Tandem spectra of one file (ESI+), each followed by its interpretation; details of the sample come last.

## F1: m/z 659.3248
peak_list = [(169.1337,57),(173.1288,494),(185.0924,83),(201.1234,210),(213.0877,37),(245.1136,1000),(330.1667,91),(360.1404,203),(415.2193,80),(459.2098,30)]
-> Small ions: 173.1288 C8H17N2O2+, 169.1337 C9H17N2O+. Formula: undetermined. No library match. Elutes at 154 s.

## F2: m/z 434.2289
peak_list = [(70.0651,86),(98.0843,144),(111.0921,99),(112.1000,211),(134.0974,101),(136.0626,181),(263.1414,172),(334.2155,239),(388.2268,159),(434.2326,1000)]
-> Small ions: 111.0921 C6H11N2+, 70.0651 C4H8N+. Formula: undetermined. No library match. Elutes at 158 s.

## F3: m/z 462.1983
peak_list = [(68.0492,36),(70.0648,57,"C4H8N+"),(86.0961,51,"C5H12N+"),(134.0962,1000,"C9H12N+"),(160.1119,207,"C11H14N+"),(229.1338,607,"C14H17N2O+"),(261.1234,84,"C14H17N2O3+"),(275.1402,59),(358.1765,310,"C19H24N3O4+"),(402.1678,33)]
-> Likely formula C21H27N5O7 ([M+H]+, ion C21H28N5O7+). This scan alone may not settle the call. Elutes at 159 s.
Chance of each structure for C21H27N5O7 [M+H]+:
  CC(N)C(=O)NC(Cc1c[nH]c2ccccc12)C(=O)NCC(=O)NC(CCC(=O)O)C(=O)O (in silico) (0.11)
  other (0.89)

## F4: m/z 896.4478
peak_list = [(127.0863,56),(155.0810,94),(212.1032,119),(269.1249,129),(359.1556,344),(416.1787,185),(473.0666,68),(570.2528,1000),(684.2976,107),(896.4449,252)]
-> Small ions: 155.0810 C7H11N2O2+, 127.0863 C6H11N2O+. Formula: undetermined. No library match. Elutes at 162 s.

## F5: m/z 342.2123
peak_list = [(70.0650,1000,"C4H8N+"),(72.0810,91,"C4H10N+"),(74.0601,106,"C3H8NO+"),(84.0444,93,"C4H6NO+"),(84.0807,194,"C5H10N+"),(86.0962,151,"C5H12N+"),(103.0389,81,"C4H7O3+"),(132.1017,81,"C6H14NO2+"),(134.0961,114,"C9H12N+"),(245.1502,88,"C11H21N2O4+ (loss of C4H7N3)")]
-> Best ion formula, uncertain: C15H28N5O4+. Elutes at 166 s.

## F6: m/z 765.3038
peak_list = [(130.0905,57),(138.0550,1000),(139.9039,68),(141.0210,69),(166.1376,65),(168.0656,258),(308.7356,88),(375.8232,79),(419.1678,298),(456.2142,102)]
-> Small ions: 168.0656 C8H10NO3+, 138.0550 C7H8NO2+. Formula: undetermined. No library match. Elutes at 169 s.

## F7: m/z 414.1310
peak_list = [(70.0648,1000,"C4H8N+"),(86.0961,69,"C5H12N+"),(134.0963,153,"C9H12N+"),(154.0474,71,"C5H9NNaO3+"),(155.0812,161,"C7H11N2O2+"),(237.0853,85,"C9H14N2NaO4+"),(244.1295,629,"C10H18N3O4+"),(265.0796,111,"C10H14N2NaO5+"),(283.0910,154),(414.1317,68,"C15H25N3NaO7S+ precursor")]
-> Likely formula C15H25N3O7S ([M+Na]+, ion C15H25N3NaO7S+). Class: Carboxylic acids and derivatives. This ion alone may not settle the call. Elutes at 172 s.

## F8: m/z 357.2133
peak_list = [(70.0654,1000,"C4H8N+"),(71.0688,248),(72.0811,92,"C4H10N+"),(84.0448,119,"C4H6NO+"),(86.0968,225,"C5H12N+"),(116.0714,616,"C5H10NO2+"),(197.1299,82),(215.1410,197,"C13H17N3+•"),(229.1569,193,"C14H19N3+•"),(230.1600,338)]
-> Likely formula C16H28N4O5 ([M+H]+, ion C16H29N4O5+). Elutes at 173 s.
Chance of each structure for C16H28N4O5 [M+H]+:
  Gln-Ile-Pro, CCC(C)C(NC(=O)C(N)CCC(N)=O)C(=O)N1CCCC1C(=O)O (0.08)
  Gln-Leu-Pro, CC(C)CC(NC(=O)C(N)CCC(N)=O)C(=O)N1CCCC1C(=O)O (0.08)
  Ile-Gln-Pro, CCC(C)C(N)C(=O)NC(CCC(N)=O)C(=O)N1CCCC1C(=O)O (0.04)
  other (0.80)

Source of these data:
Source: Amycolatopsis japonicum
Instrument: Orbitrap ID-X
Preparation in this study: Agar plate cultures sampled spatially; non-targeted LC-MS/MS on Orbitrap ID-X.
Study design: Spatial metabolomics of Amycolatopsis japonicum on agar plates interacting with different soil bacterial strains. The design compares a strain with a deletion of the EDDS biosynthesis gene with a strain of Sp44 as interaction partners, sampled at several positions on the plate.
Setting: agar plate
Genotype: EDDS gene deletion mutant
Data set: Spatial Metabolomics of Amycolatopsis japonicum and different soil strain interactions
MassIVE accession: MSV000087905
